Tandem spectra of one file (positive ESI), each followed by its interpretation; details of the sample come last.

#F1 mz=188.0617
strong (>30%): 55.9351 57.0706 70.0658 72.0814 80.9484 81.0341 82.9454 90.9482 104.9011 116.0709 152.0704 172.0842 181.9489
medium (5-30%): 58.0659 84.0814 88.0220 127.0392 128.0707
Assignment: Not annotated. The spectrum may be mixed. Retention 0.8 min. Energy setting: 50.

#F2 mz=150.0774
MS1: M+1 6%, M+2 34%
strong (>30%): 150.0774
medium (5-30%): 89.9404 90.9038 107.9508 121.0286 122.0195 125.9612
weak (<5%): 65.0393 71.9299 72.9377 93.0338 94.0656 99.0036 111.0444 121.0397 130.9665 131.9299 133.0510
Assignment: Best ion formula, uncertain: C6H8N5+. The call may need more than this one scan. Retention 0.9 min. Energy setting: 50.

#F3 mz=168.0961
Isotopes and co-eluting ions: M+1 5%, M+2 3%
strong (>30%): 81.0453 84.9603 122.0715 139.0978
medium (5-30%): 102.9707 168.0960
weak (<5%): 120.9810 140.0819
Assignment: No annotation. Retention 0.8 min. Energy setting: 50.

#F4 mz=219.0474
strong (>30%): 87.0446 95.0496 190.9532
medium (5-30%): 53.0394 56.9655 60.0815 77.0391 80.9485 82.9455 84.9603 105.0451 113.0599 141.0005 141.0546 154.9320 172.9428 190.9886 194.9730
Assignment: [M+H]+ of C12H10O2S, probably Diphenylsulfone, O=S(=O)(c1ccccc1)c1ccccc1. (p = 0.89) The spectrum may be mixed. Retention 0.9 min. Energy setting: 50.
Peak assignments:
141.0005: C6H5O2S+ (*S(=O)(=O)c1ccccc1)
95.0496: C6H7O+ (loss of C6H4OS)
87.0446: C4H7O2+ (loss of C8H4S)
77.0391: C6H5+ phenyl
53.0394: C4H5+ (loss of C8H6O2S)
Structure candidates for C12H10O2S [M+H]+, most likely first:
Diphenylsulfone, O=S(=O)(c1ccccc1)c1ccccc1 (0.89)
something else (0.11)

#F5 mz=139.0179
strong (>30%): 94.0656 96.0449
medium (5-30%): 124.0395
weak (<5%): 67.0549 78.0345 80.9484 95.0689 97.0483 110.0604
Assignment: Not annotated. The spectrum may be mixed. Retention 0.8 min. Energy setting: 50.

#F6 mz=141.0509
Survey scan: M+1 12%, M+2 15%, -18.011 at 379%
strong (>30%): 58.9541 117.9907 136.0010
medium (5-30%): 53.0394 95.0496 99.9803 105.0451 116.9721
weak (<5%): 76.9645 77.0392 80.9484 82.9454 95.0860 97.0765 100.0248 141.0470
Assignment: Not annotated. Retention 0.8 min. Energy setting: 50.

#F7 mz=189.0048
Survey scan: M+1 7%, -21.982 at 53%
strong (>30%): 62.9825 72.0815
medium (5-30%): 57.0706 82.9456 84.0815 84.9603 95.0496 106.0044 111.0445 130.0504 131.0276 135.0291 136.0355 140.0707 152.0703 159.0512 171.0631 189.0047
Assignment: Unknown. Retention 0.9 min. Energy setting: 50.

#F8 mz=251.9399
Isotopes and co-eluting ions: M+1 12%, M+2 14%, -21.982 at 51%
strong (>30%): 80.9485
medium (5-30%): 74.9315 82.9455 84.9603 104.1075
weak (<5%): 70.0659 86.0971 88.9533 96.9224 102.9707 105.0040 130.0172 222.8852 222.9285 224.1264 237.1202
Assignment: Likely inorganic or metal-containing ion. (p = 0.80). Retention 0.8 min. Energy setting: 50.

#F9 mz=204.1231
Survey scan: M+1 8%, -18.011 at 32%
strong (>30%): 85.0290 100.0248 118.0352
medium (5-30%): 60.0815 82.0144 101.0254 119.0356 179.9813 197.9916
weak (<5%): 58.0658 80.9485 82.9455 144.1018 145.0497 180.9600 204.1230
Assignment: Composition C9H18NO4+; not identified further. Retention 0.8 min. Energy setting: 50.

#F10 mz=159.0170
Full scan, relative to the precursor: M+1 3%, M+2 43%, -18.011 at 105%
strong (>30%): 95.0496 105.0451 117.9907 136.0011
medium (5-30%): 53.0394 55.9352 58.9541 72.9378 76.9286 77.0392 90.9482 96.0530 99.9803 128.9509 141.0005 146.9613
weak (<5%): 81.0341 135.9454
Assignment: Not annotated. Retention 0.8 min. Energy setting: 50.

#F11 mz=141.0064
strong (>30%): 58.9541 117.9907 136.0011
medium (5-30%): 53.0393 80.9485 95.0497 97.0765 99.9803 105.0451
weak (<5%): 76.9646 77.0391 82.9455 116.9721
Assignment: Probably not a sample metabolite as such: magnesium adduct ion, MgC4H6N2Cl+. (p = 0.69) The spectrum may be mixed. Retention 0.8 min. Energy setting: 50.

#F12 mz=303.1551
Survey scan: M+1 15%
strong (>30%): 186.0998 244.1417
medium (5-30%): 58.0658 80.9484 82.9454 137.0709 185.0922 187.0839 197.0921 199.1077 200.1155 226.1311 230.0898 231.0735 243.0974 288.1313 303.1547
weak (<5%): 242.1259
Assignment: Tentatively COC1=C(NCC(C)O)CC(O)(CO)CC1=NCC(=O)O or a related isomer (C13H22N2O6, [M+H]+). Class: Carboxylic acids and derivatives. (p = 0.52). Retention 0.9 min. Energy setting: 50.
Peak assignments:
303.1547: C13H23N2O6+ precursor
243.0974: C10H15N2O5+ (loss of C3H8O)
231.0735: C9H13NO6+•
199.1077: C9H15N2O3+ (loss of C4H8O3)
197.0921: C9H13N2O3+ (loss of C4H10O3)
185.0922: C8H13N2O3+ (loss of C5H10O3)
137.0709: C7H9N2O+ (loss of C6H14O5)
58.0658: C3H8N+
Structure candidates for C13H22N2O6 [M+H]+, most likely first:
Palythinol, COC1=C(NC(C)CO)CC(O)(CO)CC1=NCC(=O)O (0.30)
COC1=C(NCC(C)O)CC(O)(CO)CC1=NCC(=O)O (0.19)
CN=C1CC(O)(CO)CC(NC(C(=O)O)C(C)O)=C1OC (0.09)
something else (0.42)

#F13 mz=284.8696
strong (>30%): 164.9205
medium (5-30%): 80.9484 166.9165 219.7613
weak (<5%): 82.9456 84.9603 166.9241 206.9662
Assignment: Likely inorganic or metal-containing ion. (p = 0.80) The spectrum may be mixed. Retention 0.8 min. Energy setting: 50.

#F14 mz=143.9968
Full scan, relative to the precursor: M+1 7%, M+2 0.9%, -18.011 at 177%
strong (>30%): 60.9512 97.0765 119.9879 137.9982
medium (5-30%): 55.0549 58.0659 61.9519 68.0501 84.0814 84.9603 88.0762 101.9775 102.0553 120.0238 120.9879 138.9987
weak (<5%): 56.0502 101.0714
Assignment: Unassigned. Retention 0.9 min. Energy setting: 50.

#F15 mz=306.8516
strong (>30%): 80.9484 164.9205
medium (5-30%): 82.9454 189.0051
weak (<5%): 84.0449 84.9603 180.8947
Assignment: Likely inorganic or metal-containing ion. (p = 0.80) The spectrum may be mixed. Retention 0.9 min. Energy setting: 50.

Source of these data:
MS platform: Thermo Q Exactive HF hybrid Orbitrap
Run details: run type: pooled QC; material: Phytoplankton
Dataset: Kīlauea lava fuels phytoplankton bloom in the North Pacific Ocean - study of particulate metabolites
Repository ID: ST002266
